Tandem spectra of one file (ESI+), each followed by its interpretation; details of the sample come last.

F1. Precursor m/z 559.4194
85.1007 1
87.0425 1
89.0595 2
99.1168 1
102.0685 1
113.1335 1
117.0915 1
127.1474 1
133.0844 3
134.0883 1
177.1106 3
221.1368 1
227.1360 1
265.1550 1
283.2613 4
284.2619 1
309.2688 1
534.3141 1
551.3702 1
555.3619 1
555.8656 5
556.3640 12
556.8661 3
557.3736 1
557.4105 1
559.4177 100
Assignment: Low-mass fragments fit 99.1168 C7H15+, 89.0595 C4H9O2+, 85.1007 C6H13+. It comes off at 414 s.

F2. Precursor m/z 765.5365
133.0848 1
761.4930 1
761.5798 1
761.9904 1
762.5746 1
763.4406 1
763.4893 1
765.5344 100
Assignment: Tentative composition C38H78NaO13+. This ion alone may not settle the call. It comes off at 415 s.

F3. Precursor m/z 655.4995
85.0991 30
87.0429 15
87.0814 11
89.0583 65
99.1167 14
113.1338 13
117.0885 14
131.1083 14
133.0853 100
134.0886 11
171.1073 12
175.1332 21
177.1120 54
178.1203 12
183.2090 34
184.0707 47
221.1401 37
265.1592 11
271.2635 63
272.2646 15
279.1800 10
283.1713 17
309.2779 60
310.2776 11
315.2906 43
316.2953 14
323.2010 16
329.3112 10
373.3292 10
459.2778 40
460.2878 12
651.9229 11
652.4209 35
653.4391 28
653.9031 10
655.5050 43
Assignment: Low-mass fragments fit 133.0853 C6H13O3+, 99.1167 C7H15+. Commonly read as 133.0853 (polyethylene glycol unit), though other structures fit. It comes off at 417 s.
